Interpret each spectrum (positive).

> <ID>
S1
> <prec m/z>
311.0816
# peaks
(92.0491,1)
(108.0445,8) <C6H6NO+>
(141.0577,1)
(154.0590,3)
(155.0695,2) <C8H11O3+>
(156.0117,16) <C6H6NO2S+ (piece *S(=O)(=O)c1ccc(N)cc1)>
(156.0766,32) <C6H10N3O2+ (piece *Nc1cc(OC)nc(OC)n1)>
(157.0145,2)
(157.0488,1)
(157.0799,3)
(173.0575,2)
(218.0231,5) <C6H8N3O4S+ (piece *S(=O)(=O)Nc1cc(OC)nc(OC)n1)>
(219.0283,1)
(230.0844,1)
(236.0370,1) <C11H10NO3S+>
(245.1020,5) <C12H13N4O2+>
(246.1086,1)
(311.0814,100) <precursor>
Result: Likely Sulfadimethoxine, COc1cc(NS(=O)(=O)c2ccc(N)cc2)nc(OC)n1 (C12H14N4O4S, [M+H]+). Eluted at 192 s.
Possible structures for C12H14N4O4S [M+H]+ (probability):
Sulfadimethoxine, COc1cc(NS(=O)(=O)c2ccc(N)cc2)nc(OC)n1 79%
sulphamoprine, COc1cc(OC)nc(NS(=O)(=O)c2ccc(N)cc2)n1 9%
Sulfadoxine, COc1ncnc(NS(=O)(=O)c2ccc(N)cc2)c1OC 5%
not listed 7%

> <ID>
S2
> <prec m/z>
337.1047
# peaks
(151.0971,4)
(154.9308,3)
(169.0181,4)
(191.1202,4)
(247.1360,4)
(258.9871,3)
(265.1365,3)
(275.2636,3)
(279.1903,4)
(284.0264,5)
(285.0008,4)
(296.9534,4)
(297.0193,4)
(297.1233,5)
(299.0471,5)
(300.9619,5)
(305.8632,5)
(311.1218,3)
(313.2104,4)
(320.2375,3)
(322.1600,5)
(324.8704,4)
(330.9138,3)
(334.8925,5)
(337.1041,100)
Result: Tentative composition C18H18NaO5+. This scan alone may not settle the call. Eluted at 313 s.

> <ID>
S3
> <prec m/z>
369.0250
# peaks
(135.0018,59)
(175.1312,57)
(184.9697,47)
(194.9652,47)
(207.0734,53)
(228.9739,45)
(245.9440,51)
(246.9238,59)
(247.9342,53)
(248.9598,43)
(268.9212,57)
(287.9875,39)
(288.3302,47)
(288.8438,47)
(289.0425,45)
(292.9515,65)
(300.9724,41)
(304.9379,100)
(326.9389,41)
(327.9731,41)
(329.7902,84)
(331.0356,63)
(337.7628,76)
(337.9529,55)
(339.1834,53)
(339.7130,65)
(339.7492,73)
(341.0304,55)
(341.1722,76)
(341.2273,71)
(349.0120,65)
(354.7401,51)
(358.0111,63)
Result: Reads as inorganic or metal-containing ion. Eluted at 281 s.

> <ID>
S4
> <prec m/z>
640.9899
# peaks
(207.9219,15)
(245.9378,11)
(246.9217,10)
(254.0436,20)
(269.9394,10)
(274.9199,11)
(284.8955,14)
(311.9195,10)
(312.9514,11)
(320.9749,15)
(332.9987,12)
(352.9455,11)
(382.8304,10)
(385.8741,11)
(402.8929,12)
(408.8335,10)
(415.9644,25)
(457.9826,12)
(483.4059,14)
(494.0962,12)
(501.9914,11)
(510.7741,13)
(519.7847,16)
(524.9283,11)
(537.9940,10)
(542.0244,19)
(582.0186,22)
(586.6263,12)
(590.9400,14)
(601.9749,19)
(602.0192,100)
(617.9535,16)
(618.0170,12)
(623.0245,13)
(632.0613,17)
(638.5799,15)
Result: Reads as inorganic or metal-containing ion. Eluted at 144 s.

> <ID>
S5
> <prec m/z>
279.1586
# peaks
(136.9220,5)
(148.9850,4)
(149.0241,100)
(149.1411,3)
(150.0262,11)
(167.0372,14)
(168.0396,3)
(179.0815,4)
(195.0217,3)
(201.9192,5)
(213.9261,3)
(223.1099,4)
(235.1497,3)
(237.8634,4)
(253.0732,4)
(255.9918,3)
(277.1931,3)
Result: Likely formula C16H22O4 ([M+H]+, ion C16H23O4+). Eluted at 363 s.

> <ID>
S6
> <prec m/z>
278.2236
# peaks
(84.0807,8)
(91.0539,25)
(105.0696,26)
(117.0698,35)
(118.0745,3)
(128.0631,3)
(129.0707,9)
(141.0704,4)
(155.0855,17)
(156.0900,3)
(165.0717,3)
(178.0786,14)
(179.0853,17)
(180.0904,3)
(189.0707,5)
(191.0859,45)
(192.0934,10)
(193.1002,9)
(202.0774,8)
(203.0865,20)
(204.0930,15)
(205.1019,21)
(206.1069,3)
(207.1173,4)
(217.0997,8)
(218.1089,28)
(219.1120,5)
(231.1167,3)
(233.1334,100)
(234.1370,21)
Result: Unassigned. Eluted at 243 s.

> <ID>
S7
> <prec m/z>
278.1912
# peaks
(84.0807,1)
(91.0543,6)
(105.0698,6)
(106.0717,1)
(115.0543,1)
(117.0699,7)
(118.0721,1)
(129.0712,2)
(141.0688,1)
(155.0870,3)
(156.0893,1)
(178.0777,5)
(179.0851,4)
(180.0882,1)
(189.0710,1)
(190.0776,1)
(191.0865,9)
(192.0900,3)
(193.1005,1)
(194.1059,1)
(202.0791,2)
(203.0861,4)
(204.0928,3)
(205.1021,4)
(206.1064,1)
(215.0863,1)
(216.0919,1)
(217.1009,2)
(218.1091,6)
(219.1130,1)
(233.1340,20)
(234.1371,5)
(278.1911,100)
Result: Ion formula C20H24N+; adduct and structure open. This scan alone may not settle the call. Eluted at 236 s.

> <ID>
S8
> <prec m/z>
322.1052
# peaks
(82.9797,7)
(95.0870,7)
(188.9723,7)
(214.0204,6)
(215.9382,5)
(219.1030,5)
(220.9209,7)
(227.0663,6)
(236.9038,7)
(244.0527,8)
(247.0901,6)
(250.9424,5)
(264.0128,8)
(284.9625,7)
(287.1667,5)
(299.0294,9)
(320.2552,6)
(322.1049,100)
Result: Ion formula C17H17NNaO4+; adduct and structure open. This ion alone may not settle the call. Eluted at 264 s.

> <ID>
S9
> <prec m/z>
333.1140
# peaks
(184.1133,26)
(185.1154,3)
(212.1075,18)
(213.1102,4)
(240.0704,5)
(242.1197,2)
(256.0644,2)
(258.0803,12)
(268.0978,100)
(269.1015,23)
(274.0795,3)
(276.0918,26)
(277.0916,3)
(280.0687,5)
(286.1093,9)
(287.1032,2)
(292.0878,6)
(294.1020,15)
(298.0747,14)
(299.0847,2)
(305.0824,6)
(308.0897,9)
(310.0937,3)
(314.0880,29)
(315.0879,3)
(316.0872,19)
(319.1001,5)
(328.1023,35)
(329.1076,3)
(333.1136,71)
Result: Reads as metal adduct ion. Eluted at 291 s.

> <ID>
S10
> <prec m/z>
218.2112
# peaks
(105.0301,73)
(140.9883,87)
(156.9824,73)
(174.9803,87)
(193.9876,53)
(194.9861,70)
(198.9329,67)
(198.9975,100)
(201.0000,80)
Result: Tentative composition C12H28NO2+. Eluted at 179 s.

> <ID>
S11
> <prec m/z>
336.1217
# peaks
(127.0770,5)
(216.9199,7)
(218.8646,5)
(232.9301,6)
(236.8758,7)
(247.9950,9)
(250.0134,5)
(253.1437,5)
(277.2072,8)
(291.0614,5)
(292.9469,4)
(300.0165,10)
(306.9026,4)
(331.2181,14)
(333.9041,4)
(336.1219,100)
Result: Ion formula C18H19NNaO4+; adduct and structure open. This ion alone may not settle the call. Eluted at 286 s.

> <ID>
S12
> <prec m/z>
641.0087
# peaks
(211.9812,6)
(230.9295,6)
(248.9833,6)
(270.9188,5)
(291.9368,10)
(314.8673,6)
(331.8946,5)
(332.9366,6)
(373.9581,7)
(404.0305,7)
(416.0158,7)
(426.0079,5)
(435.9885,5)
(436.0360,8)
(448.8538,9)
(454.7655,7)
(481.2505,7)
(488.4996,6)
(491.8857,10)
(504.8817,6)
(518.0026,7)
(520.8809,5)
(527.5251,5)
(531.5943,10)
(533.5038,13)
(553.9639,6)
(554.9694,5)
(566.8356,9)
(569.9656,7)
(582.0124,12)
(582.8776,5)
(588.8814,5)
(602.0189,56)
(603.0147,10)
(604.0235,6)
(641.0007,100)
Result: Reads as inorganic or metal-containing ion. Eluted at 153 s.

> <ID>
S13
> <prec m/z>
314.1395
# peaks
(184.1129,12)
(185.1170,2)
(212.1074,11) <C14H14NO+>
(213.1098,2)
(268.0975,100) <C16H14NO3+>
(269.1007,17)
(286.1083,7)
(314.1385,5) <precursor>
Result: Likely Coumarin 314, CCOC(=O)c1cc2cc3c4c(c2oc1=O)CCCN4CCC3 (C18H19NO4, [M+H]+). Likely class: Coumarins and derivatives. Eluted at 288 s.
Possible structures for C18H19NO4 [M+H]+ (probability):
Coumarin 314, CCOC(=O)c1cc2cc3c4c(c2oc1=O)CCCN4CCC3 89%
not listed 11%

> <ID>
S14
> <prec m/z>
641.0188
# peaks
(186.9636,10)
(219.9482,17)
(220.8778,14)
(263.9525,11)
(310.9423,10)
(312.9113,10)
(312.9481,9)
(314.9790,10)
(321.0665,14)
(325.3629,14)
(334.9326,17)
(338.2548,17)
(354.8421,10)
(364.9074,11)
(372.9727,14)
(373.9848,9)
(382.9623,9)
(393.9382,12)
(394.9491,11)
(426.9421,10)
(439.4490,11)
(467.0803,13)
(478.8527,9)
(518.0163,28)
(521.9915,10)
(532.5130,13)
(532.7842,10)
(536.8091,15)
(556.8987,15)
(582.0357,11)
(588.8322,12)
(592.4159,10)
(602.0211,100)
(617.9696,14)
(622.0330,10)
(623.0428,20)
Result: Reads as inorganic or metal-containing ion. Eluted at 216 s.

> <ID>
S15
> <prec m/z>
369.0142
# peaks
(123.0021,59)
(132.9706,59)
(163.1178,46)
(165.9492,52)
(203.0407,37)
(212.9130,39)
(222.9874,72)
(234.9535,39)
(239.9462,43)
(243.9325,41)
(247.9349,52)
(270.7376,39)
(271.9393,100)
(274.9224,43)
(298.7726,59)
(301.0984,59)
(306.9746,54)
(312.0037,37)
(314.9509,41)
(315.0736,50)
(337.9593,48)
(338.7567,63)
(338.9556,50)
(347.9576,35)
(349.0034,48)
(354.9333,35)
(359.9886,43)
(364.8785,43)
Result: Reads as inorganic or metal-containing ion. Eluted at 174 s.

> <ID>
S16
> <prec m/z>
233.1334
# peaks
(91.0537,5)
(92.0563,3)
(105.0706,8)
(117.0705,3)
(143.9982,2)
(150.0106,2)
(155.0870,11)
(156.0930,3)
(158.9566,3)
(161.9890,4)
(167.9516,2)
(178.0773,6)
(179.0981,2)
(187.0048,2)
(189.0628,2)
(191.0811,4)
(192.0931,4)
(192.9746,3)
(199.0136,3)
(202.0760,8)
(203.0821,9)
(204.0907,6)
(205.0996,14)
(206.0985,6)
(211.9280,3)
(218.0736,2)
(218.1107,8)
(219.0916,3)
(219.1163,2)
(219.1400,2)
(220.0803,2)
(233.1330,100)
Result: Ion formula C18H17+; adduct and structure open. This scan alone may not settle the call. Eluted at 239 s.
